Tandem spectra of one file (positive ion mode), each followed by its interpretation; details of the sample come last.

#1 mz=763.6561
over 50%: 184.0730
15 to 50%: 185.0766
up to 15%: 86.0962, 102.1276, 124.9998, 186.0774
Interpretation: Likely the lipid SM 38:0;O2 (C43H89N2O6P, [M+H]+). What was isolated is the M+2 isotope of that ion. (p = 0.72) The spectrum may be mixed. RT = 1213 s Collision energy 27.5.

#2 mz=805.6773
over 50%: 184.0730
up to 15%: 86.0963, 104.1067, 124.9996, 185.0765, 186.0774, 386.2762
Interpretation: Best ion formula, uncertain: C45H94N2O7P+. (p = 0.74) The spectrum may be mixed. RT = 1214 s Collision energy 27.5.

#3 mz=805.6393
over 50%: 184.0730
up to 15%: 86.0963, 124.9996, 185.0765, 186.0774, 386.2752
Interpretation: Tentatively the lipid PC 36:1 (C44H86NO8P, [M+NH4]+). Another ion of the same compound would help confirm this. (p = 0.54) The spectrum may be mixed. RT = 1214 s Collision energy 27.5.

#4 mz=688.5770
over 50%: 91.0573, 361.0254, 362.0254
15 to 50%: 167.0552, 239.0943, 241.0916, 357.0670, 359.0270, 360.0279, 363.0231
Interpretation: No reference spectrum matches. Formula: undetermined. The spectrum may be mixed. RT = 1214 s Collision energy 27.5.

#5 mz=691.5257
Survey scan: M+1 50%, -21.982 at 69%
over 50%: 691.5250 [C43H72NaO5+ (precursor)]
up to 15%: 314.2773, 337.2725 [C21H37O3+], 355.2599 [C22H36NaO2+], 359.2557 [C21H36NaO3+], 362.0259, 363.0253, 364.0235, 389.3027 [C23H42NaO3+], 411.2868 [C25H40NaO3+]
Interpretation: Best ion formula, uncertain: C43H72NaO5+. RT = 1214 s Collision energy 27.5.

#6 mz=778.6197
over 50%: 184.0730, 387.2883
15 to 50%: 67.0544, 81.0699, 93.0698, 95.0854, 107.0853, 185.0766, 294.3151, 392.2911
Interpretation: Likely the lipid PC 35:0 (C43H86NO8P, [M+H]+). What was isolated is the M+2 isotope of that ion. (p = 0.73) The spectrum may be mixed. RT = 1214 s Collision energy 27.5.

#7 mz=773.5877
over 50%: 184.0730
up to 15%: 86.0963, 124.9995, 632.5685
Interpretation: Best ion formula, uncertain: C43H83NO8P+. The spectrum may be mixed. RT = 1215 s Collision energy 27.5.

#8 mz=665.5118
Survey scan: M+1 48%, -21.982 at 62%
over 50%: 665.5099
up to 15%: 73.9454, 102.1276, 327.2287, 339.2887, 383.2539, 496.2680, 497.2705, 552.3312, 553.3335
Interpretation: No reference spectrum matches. Formula: undetermined. Small ions: 102.1276 C6H16N+. RT = 1215 s Collision energy 27.5.

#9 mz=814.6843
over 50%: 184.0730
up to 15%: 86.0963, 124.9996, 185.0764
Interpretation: Lipid SM 42:2;O2 (C47H93N2O6P, [M+H]+); chains and positions are not fixed. What was isolated is the M+1 isotope of that ion. (p = 0.93) The spectrum may be mixed. RT = 1215 s Collision energy 27.5.

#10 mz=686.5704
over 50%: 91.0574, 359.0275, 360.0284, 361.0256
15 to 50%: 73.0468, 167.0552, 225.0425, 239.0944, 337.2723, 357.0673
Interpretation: Best ion formula, uncertain: C43H76NO5+. The spectrum may be mixed. RT = 1216 s Collision energy 27.5.

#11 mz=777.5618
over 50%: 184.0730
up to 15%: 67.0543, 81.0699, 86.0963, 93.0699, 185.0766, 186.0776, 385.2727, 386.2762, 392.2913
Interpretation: Best ion formula, uncertain: C45H79NO7P+. The spectrum may be mixed. RT = 1217 s Collision energy 27.5.

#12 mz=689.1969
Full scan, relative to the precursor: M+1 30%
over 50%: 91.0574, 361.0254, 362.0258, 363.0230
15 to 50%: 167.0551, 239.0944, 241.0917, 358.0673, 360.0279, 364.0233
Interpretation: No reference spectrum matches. Formula: undetermined. RT = 1217 s Collision energy 27.5.

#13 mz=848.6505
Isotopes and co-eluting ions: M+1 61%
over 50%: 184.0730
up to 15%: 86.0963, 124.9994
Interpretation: Ion C50H91NO7P+, likely [M+H]+ of C50H90NO7P; structure open. Likely class: Glycerophospholipids. (p = 0.86). RT = 1217 s Collision energy 27.5.

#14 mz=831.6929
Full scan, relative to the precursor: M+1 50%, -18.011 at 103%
over 50%: 184.0730
up to 15%: 67.0543, 79.0542, 81.0698, 86.0963, 93.0697, 95.0854, 385.2730 [C25H37O3+], 386.2758, 447.3412
Interpretation: Best ion formula, uncertain: C47H96N2O7P+. Another ion of the same compound would help confirm this. (p = 0.85). RT = 1218 s Collision energy 27.5.

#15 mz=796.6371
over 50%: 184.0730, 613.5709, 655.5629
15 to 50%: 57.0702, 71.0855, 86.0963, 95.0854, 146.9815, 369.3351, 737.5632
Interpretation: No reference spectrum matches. Formula: undetermined. Small ions: 95.0854 C7H11+, 86.0963 C5H12N+, 71.0855 C5H11+, 57.0702 C4H9+. The spectrum may be mixed. RT = 1219 s Collision energy 27.5.

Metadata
Acquired on: Thermo Q Exactive Orbitrap
Study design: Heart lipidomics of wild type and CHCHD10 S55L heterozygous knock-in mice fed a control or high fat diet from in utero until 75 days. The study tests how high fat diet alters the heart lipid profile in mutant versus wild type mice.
Run type: pooled QC
Method: positive mode
Sample metadata: sample source: Heart; material: Heart; genotype: WT
Data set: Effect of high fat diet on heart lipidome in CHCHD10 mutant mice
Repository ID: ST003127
